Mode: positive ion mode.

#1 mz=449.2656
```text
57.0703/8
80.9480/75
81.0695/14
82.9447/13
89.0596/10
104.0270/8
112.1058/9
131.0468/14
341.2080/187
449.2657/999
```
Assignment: By mass alone: 89.0596 C4H9O2+, 81.0695 C6H9+. RT 329 s.

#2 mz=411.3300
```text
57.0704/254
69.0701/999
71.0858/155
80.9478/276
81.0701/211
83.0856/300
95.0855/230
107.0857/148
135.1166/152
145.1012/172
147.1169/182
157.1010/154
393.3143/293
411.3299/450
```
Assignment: By mass alone: 157.1010 C12H13+, 147.1169 C11H15+, 145.1012 C11H13+, 135.1166 C10H15+, 107.0857 C8H11+, 95.0855 C7H11+, 83.0856 C6H11+, 81.0701 C6H9+, 71.0858 C5H11+, 69.0701 C5H9+, 57.0704 C4H9+. RT 328 s.

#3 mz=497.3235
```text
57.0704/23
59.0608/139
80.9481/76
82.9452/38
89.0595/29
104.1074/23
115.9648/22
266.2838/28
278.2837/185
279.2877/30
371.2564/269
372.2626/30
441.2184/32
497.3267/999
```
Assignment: Ion formula C29H46NaO5+; adduct and structure open. A better scan would help confirm this. RT 336 s.

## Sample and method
Source given for the study: environmental samples
Mass spectrometer: Q Exactive
Preparation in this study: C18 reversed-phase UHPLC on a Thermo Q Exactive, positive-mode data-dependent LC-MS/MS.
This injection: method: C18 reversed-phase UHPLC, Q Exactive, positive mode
Data set: EMP 500 Metabolomics
